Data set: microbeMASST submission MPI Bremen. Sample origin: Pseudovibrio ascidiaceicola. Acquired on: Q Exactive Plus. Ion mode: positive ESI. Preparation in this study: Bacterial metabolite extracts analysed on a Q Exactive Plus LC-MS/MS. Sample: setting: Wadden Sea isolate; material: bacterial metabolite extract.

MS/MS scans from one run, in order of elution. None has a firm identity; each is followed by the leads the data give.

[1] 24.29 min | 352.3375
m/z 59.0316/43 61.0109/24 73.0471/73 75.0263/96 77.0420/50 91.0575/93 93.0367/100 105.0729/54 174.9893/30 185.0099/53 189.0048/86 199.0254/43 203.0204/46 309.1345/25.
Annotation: No confident match or formula.

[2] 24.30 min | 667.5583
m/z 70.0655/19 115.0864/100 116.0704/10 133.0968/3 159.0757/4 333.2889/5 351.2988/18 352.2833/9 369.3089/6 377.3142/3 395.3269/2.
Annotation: Likely formula C39H74N2O6 ([M+H]+, ion C39H75N2O6+). Class: Carboxylic acids and derivatives.
Candidates for C39H74N2O6 [M+H]+, with the chance of each: CCCCCCC=CCCCCCCCC(O)CC(=O)OC(CCCCCCCCCCCCC)CC(=O)NC(CCCN)C(=O)O (in silico) 0.11; other 0.89
Fragment ions: 369.3089: C21H41N2O3+; 352.2833: C21H38NO3+; 351.2988: C21H39N2O2+; 333.2889: C21H37N2O+; 116.0704: C5H10NO2+; 115.0864: C5H11N2O+; 70.0655: C4H8N+

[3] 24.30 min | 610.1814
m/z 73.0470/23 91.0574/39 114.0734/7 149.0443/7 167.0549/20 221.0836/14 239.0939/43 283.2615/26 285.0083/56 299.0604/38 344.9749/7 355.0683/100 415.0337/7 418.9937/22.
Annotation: Likely siloxane background ion.

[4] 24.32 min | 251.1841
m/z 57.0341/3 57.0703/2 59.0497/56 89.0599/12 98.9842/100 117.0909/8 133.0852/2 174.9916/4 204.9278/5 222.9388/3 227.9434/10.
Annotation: The ion is C12H27O5+. Some main peaks are unassigned, so the spectrum may be mixed.

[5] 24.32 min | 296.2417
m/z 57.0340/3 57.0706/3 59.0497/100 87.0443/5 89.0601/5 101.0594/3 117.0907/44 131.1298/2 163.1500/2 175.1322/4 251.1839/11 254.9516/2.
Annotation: Likely formula C14H30O5 ([M+NH4]+, ion C14H34NO5+).
Candidates for C14H30O5 [M+NH4]+, with the chance of each: CCOCC(C)OCC(C)OCC(C)OCC(C)O 0.27; 2-[2-[2-(2-ethoxypropoxy)propoxy]propoxy]propan-1-ol, CCOC(C)COC(C)COC(C)COC(C)CO 0.08; CCOCCCOCCCOCCCOCCCO (in silico) 0.03; other 0.62
Fragment ions: 251.1839: C12H27O5+; 117.0907: C6H13O2+; 89.0601: C4H9O2+; 87.0443: C4H7O2+; 59.0497: C3H7O+

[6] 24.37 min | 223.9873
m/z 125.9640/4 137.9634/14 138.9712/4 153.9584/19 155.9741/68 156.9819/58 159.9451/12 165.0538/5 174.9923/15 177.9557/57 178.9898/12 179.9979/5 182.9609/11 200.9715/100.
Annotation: Likely inorganic or metal-containing ion.

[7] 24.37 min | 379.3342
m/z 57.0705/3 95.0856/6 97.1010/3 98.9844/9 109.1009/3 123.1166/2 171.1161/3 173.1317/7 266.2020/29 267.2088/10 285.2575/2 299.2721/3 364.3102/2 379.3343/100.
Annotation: Ion formula probably C28H43+. Class: Steroids and steroid derivatives.
Fragment ions: 379.3343: C28H43+ precursor; 299.2721: C22H35+; 285.2575: C21H33+; 266.2020: C20H26+•; 173.1317: C13H17+; 171.1161: C13H15+; 123.1166: C9H15+; 109.1009: C8H13+; 97.1010: C7H13+; 95.0856: C7H11+; 57.0705: C4H9+

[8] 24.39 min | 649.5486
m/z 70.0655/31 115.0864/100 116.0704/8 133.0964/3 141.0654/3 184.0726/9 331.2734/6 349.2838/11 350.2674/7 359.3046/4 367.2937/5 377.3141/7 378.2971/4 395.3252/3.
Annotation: Tentatively CCCCCCC=CCCCCCCCC(=O)OC(C=CCCCCCCCC)CCCCCCC(=O)NC(CCCN)C(=O)O or a related isomer (C39H72N2O5, [M+H]+). Class: Carboxylic acids and derivatives.
Candidates for C39H72N2O5 [M+H]+, with the chance of each: CCCCCCC=CCCCCCCCC(=O)OC(C=CCCCCCCCC)CCCCCCC(=O)NC(CCCN)C(=O)O 0.14; other 0.86
Fragment ions: 377.3141: C23H41N2O2+; 367.2937: C21H39N2O3+; 350.2674: C21H36NO3+; 349.2838: C21H37N2O2+; 331.2734: C21H35N2O+; 116.0704: C5H10NO2+; 115.0864: C5H11N2O+; 70.0655: C4H8N+
